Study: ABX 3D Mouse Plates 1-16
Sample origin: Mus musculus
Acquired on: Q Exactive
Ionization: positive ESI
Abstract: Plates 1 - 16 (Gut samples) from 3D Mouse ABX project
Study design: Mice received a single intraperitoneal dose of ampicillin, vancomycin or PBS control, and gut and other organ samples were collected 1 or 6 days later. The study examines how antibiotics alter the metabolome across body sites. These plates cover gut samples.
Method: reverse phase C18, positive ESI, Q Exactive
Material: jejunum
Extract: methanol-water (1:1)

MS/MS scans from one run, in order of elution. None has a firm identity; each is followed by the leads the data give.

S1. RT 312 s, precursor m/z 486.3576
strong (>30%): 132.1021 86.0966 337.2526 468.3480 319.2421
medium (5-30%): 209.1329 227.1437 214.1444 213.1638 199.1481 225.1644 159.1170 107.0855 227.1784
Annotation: [M+H-2H2O]+ of C30H51NO6; probably Leucocholic acid, CC(C)CC(NC(=O)CCC(C)C1CCC2C3C(O)CC4CC(O)CCC4(C)C3CC(O)C12C)C(=O)O or a near isomer. Confidence 0.86.
Annotated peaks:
  468.3480 C30H46NO3+ loss of H2O
  337.2526 C24H33O+ loss of C6H15NO3
  227.1437 C16H19O+
  225.1644 C17H21+
  214.1444 C11H20NO3+
  213.1638 C16H21+
  209.1329 C16H17+
  199.1481 C15H19+
  159.1170 C12H15+
  132.1021 C6H14NO2+
  107.0855 C8H11+
  86.0966 C5H12N+
Ranked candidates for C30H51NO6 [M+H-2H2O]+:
  Leucocholic acid, CC(C)CC(NC(=O)CCC(C)C1CCC2C3C(O)CC4CC(O)CCC4(C)C3CC(O)C12C)C(=O)O: 0.47
  Ile-CA, CCC(C)C(NC(=O)CCC(C)C1CCC2C3C(O)CC4CC(O)CCC4(C)C3CC(O)C12C)C(=O)O: 0.21
  something else: 0.32

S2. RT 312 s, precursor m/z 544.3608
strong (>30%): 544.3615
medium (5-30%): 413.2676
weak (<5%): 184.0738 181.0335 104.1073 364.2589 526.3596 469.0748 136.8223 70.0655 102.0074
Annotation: Fragments with one fitting formula: 104.1073 C5H14NO+, 70.0655 C4H8N+.

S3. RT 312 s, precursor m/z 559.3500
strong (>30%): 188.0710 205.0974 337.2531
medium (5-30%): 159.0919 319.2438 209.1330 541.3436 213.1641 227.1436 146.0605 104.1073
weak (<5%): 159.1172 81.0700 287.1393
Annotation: Candidate ion formulas, none certain: C28H52N2O7P+ (92% of fragment height). Fragments with one fitting formula: 159.0919 C10H11N2+, 104.1073 C5H14NO+.

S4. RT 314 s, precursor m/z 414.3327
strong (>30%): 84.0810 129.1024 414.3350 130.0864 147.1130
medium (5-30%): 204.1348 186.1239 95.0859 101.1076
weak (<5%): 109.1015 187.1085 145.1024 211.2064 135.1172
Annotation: Likely formula C22H43N3O4 ([M+H]+, ion C22H44N3O4+). Class: Carboxylic acids and derivatives. A better scan would help confirm this. Confidence 0.90.
Annotated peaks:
  414.3350 precursor
  211.2064 C14H27O+
  204.1348 C8H18N3O3+
  187.1085 C8H15N2O3+
  186.1239 C8H16N3O2+
  147.1130 C6H15N2O2+
  130.0864 C6H12NO2+
  109.1015 C8H13+
  101.1076 C5H13N2+
  95.0859 C7H11+
  84.0810 C5H10N+
Ranked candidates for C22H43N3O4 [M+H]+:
  CCCCCCCCCCCCCC(=O)NCC(=O)NC(CCCCN)C(=O)O (in silico): 0.19
  something else: 0.81

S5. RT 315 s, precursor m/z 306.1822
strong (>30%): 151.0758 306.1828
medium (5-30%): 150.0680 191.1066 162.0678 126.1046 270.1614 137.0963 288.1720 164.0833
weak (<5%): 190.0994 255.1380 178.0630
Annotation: Candidate ion formulas, none certain: C16H24N3O3+ (100% of fragment height). The first would be C16H23N3O3 as [M+H]+. Assuming C16H24N3O3+: main product ions: 288.1720 C16H22N3O2+, 270.1614 C16H20N3O+, 191.1066 C12H15O2+, 151.0758 C9H11O2+, 137.0963 C9H13O+. Precursor loses 2 H2O to 270.1614.

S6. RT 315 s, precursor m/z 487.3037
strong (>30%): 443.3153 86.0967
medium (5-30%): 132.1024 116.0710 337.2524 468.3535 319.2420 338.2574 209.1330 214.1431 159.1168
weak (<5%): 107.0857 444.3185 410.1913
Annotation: Precursor loses CO2 to 443.3153. Fragments with one fitting formula: 159.1168 C12H15+, 132.1024 C6H14NO2+, 116.0710 C5H10NO2+, 86.0967 C5H12N+.

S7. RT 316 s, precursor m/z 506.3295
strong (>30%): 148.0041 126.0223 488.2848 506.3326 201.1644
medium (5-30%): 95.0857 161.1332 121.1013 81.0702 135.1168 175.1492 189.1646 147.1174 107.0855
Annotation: Likely formula C29H51NO6S ([M+H-2H2O]+, ion C29H48NO4S+). Class: Steroids and steroid derivatives. A better scan would help confirm this. Confidence 0.82.
Annotated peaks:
  506.3326 precursor
  201.1644 C15H21+
  189.1646 C14H21+
  175.1492 C13H19+
  161.1332 C12H17+
  147.1174 C11H15+
  135.1168 C10H15+
  126.0223 C2H8NO3S+
  121.1013 C9H13+
  107.0855 C8H11+
  95.0857 C7H11+
  81.0702 C6H9+
Ranked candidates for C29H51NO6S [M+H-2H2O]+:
  3alpha,7alpha-dihydroxy-5beta-cholestan-26-oyl taurine, CC(CCCC(C)C1CCC2C3C(O)CC4CC(O)CCC4(C)C3CCC12C)C(=O)NCCS(=O)(=O)O: 0.39
  something else: 0.61

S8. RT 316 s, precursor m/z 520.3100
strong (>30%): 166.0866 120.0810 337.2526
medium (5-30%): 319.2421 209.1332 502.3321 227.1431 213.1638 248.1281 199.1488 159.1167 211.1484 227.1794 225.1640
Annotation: Candidate ion formulas, none certain: C29H46NO5S+ (94% of fragment height); C25H46NO10+ (88% of fragment height). Assuming C29H46NO5S+: fragments: 337.2526 C24H33O+, 319.2421 C24H31+, 248.1281 C14H18NO3+, 227.1794 C17H23+, 227.1431 C16H19O+, 225.1640 C17H21+, 213.1638 C16H21+, 211.1484 C16H19+, 209.1332 C16H17+, 199.1488 C15H19+, 166.0866 C9H12NO2+, 159.1167 C12H15+, 120.0810 C8H10N+.

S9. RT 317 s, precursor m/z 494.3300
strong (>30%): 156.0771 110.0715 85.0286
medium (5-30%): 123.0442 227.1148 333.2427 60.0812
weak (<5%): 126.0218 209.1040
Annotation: Fragments with one fitting formula: 156.0771 C6H10N3O2+, 123.0442 C7H7O2+, 110.0715 C5H8N3+, 85.0286 C4H5O2+, 60.0812 C3H10N+.

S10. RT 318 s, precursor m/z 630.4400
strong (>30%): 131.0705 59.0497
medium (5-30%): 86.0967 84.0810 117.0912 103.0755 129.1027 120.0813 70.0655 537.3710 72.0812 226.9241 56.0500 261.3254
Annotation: Tentative composition C30H64NO12+. Confidence 0.57.
Annotated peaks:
  131.0705 C6H11O3+
  117.0912 C6H13O2+
  103.0755 C5H11O2+
  59.0497 C3H7O+

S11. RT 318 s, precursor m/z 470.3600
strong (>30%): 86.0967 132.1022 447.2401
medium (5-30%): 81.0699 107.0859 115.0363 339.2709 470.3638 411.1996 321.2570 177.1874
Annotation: Fragments with one fitting formula: 132.1022 C6H14NO2+, 107.0859 C8H11+, 86.0967 C5H12N+, 81.0699 C6H9+.

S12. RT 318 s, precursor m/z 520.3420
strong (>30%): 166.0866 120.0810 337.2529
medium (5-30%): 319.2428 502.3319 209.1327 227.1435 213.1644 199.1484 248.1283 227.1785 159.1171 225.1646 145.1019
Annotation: [M+H-2H2O]+ of C33H49NO6, probably Phe-CA, CC(CCC(=O)NC(Cc1ccccc1)C(=O)O)C1CCC2C3C(O)CC4CC(O)CCC4(C)C3CC(O)C12C. Confidence 0.86.
Annotated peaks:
  502.3319 C33H44NO3+ loss of H2O
  337.2529 C24H33O+ loss of C9H13NO3
  319.2428 C24H31+
  248.1283 C14H18NO3+ (piece *C(C)CCC(=O)NC(Cc1ccccc1)C(=O)O)
  227.1435 C16H19O+
  225.1646 C17H21+
  213.1644 C16H21+
  209.1327 C16H17+
  199.1484 C15H19+
  166.0866 C9H12NO2+ (piece *NC(Cc1ccccc1)C(=O)O)
  159.1171 C12H15+
  145.1019 C11H13+
  120.0810 C8H10N+ phenylalanine immonium
Ranked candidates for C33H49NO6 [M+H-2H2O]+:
  Phe-CA, CC(CCC(=O)NC(Cc1ccccc1)C(=O)O)C1CCC2C3C(O)CC4CC(O)CCC4(C)C3CC(O)C12C: 0.86
  something else: 0.14

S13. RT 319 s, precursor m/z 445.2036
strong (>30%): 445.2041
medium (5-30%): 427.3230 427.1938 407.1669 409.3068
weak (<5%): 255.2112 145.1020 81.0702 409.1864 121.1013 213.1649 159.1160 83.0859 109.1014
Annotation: Tentative composition C28H30ClN2O+. A better scan would help confirm this.

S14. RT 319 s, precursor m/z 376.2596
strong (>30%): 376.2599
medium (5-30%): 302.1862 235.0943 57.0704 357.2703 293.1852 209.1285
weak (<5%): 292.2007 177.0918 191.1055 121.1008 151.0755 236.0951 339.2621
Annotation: Tentatively CC(C)(C)C(=O)Nc1cc(NC(=O)C(C)(C)C)cc(NC(=O)C(C)(C)C)c1 (C21H33N3O3, [M+H]+). Confidence 0.70.
Annotated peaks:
  376.2599 precursor
  302.1862 C17H24N3O2+ loss of C4H10O
  293.1852 C16H25N2O3+ loss of C5H9N
  209.1285 C11H17N2O2+ loss of C10H17NO
  191.1055 C10H13N3O+•
  177.0918 C11H13O2+ loss of C10H21N3O
  151.0755 C9H11O2+
  121.1008 C9H13+
  57.0704 C4H9+
Ranked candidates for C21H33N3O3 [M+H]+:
  CC(C)(C)C(=O)Nc1cc(NC(=O)C(C)(C)C)cc(NC(=O)C(C)(C)C)c1: 0.70
  something else: 0.30

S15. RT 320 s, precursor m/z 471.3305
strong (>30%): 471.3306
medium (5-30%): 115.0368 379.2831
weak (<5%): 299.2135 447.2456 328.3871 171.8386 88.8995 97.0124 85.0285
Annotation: Tentative composition C24H48NaO7+. A better scan would help confirm this. Confidence 0.73.
Annotated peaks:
  471.3306 precursor
  379.2831 C21H40NaO4+ loss of C3H8O3
  115.0368 C3H8NaO3+
  97.0124 CH5O5+
  85.0285 C4H5O2+

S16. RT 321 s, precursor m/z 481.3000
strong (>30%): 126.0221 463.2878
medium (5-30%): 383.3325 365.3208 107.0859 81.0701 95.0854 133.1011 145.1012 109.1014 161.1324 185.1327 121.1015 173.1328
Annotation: Candidate ion formulas, none certain: C28H41N4OS+ (86% of fragment height). Fragments with one fitting formula: 173.1328 C13H17+, 161.1324 C12H17+, 145.1012 C11H13+, 133.1011 C10H13+, 121.1015 C9H13+, 109.1014 C8H13+, 107.0859 C8H11+, 95.0854 C7H11+, 81.0701 C6H9+.

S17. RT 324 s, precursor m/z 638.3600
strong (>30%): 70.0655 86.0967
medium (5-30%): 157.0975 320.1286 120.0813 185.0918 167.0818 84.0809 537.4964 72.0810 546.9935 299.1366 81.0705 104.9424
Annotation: Fragments with one fitting formula: 167.0818 C8H11N2O2+, 157.0975 C7H13N2O2+, 120.0813 C8H10N+, 86.0967 C5H12N+, 84.0809 C5H10N+, 81.0705 C6H9+, 72.0810 C4H10N+, 70.0655 C4H8N+.

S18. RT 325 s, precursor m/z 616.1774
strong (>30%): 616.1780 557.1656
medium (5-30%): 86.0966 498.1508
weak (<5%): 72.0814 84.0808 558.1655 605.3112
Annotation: Candidate ion formulas, none certain: C28H30N3O13+ (83% of fragment height). Fragments with one fitting formula: 86.0966 C5H12N+, 84.0808 C5H10N+, 72.0814 C4H10N+.

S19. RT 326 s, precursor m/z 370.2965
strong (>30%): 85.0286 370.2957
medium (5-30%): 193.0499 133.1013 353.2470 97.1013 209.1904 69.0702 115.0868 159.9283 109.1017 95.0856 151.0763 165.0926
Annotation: Tentative composition C21H40NO4+. Confidence 0.56.
Annotated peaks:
  370.2957 precursor
  209.1904 C14H25O+ loss of C7H15NO3
  151.0763 C9H11O2+
  133.1013 C10H13+
  109.1017 C8H13+
  97.1013 C7H13+
  95.0856 C7H11+
  85.0286 C4H5O2+
  69.0702 C5H9+

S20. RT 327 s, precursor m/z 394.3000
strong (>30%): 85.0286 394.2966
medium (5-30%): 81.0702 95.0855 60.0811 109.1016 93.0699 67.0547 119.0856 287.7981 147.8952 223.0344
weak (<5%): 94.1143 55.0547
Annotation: Candidate ion formulas, none certain: C20H44NO4S+ (80% of fragment height). Fragments with one fitting formula: 119.0856 C9H11+, 109.1016 C8H13+, 95.0855 C7H11+, 93.0699 C7H9+, 85.0286 C4H5O2+, 81.0702 C6H9+, 67.0547 C5H7+, 60.0811 C3H10N+.

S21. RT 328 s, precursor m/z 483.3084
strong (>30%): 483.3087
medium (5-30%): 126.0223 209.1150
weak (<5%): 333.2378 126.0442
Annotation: Tentative composition C28H44NaO5+. A better scan would help confirm this.

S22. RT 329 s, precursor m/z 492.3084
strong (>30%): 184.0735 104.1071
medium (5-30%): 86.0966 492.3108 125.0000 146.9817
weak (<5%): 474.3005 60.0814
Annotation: Tentatively the lipid LPC 16:2 (C24H46NO7P, [M+H]+). Confidence 0.67.
Annotated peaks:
  492.3108 precursor
  474.3005 C24H45NO6P+ loss of H2O
  184.0735 C5H15NO4P+
  125.0000 C2H6O4P+
  104.1071 C5H14NO+
  86.0966 C5H12N+
  60.0814 C3H10N+

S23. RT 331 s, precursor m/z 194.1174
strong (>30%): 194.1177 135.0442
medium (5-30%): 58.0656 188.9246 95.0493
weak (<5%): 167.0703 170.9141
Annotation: Tentatively (4-carboxyphenyl)methyl-trimethylazanium, C[N+](C)(C)Cc1ccc(C(=O)O)cc1 (C11H16NO2, [M]+). Confidence 0.56.
Annotated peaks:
  194.1177 precursor
  135.0442 C8H7O2+ loss of C3H9N
  95.0493 C6H7O+ loss of C5H9NO
  58.0656 C3H8N+ loss of C8H8O2
Ranked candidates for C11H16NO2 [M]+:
  (4-carboxyphenyl)methyl-trimethylazanium, C[N+](C)(C)Cc1ccc(C(=O)O)cc1: 0.56
  (3-carboxyphenyl)methyl-trimethylazanium, C[N+](C)(C)Cc1cccc(C(=O)O)c1: 0.06
  something else: 0.38

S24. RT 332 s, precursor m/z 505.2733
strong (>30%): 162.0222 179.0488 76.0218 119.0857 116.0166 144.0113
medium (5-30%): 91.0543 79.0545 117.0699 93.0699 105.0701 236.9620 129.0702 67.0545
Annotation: Tentative composition C27H41N2O5S+. Confidence 0.64.
Annotated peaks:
  162.0222 C5H8NO3S+
  144.0113 C5H6NO2S+
  129.0702 C10H9+
  119.0857 C9H11+
  117.0699 C9H9+
  116.0166 C4H6NOS+
  105.0701 C8H9+
  93.0699 C7H9+
  91.0543 C7H7+
  79.0545 C6H7+
  76.0218 C2H6NS+
  67.0545 C5H7+

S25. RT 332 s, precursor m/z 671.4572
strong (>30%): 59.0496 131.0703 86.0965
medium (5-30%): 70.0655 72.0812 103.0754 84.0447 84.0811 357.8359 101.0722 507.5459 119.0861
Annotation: Fragments with one fitting formula: 131.0703 C6H11O3+, 119.0861 C9H11+, 103.0754 C5H11O2+, 86.0965 C5H12N+, 84.0811 C5H10N+, 84.0447 C4H6NO+, 72.0812 C4H10N+, 70.0655 C4H8N+, 59.0496 C3H7O+.

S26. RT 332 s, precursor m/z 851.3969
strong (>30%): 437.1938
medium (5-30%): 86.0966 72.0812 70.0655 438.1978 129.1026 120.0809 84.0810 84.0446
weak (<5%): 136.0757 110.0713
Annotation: Fragments with one fitting formula: 120.0809 C8H10N+, 86.0966 C5H12N+, 84.0810 C5H10N+, 84.0446 C4H6NO+, 72.0812 C4H10N+, 70.0655 C4H8N+.

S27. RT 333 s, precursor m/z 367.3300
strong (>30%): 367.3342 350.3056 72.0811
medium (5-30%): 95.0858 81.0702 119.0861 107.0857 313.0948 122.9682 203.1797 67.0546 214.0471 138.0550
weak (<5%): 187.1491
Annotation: Likely formula C22H42N2O2 ([M+H]+, ion C22H43N2O2+). Confidence 0.88.
Annotated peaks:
  367.3342 precursor
  350.3056 C22H40NO2+ loss of NH3
  187.1491 C14H19+ loss of C8H24N2O2
  138.0550 C7H8NO2+
  119.0861 C9H11+
  107.0857 C8H11+
  95.0858 C7H11+
  81.0702 C6H9+
  72.0811 C4H10N+
  67.0546 C5H7+

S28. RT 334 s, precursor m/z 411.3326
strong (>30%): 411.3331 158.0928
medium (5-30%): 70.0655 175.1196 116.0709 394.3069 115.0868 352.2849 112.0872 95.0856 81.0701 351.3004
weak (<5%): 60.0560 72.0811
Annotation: Likely formula C22H42N4O3 ([M+H]+, ion C22H43N4O3+). Class: Carboxylic acids and derivatives. A better scan would help confirm this. Confidence 0.91.
Annotated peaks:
  411.3331 precursor
  394.3069 C22H40N3O3+ loss of NH3
  352.2849 C21H38NO3+ loss of CH5N3
  351.3004 C21H39N2O2+ loss of CH4N2O
  175.1196 C6H15N4O2+
  158.0928 C6H12N3O2+
  116.0709 C5H10NO2+
  115.0868 C5H11N2O+
  112.0872 C5H10N3+
  95.0856 C7H11+
  81.0701 C6H9+
  72.0811 C4H10N+
  70.0655 C4H8N+

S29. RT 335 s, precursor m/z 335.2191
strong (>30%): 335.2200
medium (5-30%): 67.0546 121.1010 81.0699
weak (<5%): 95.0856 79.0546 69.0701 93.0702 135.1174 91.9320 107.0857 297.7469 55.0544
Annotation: Likely formula C18H32O4 ([M+Na]+, ion C18H32NaO4+). Confidence 0.72.
Annotated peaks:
  335.2200 precursor
  135.1174 C10H15+
  121.1010 C9H13+
  107.0857 C8H11+
  95.0856 C7H11+
  93.0702 C7H9+
  81.0699 C6H9+
  79.0546 C6H7+
  69.0701 C5H9+
  67.0546 C5H7+
  55.0544 C4H7+
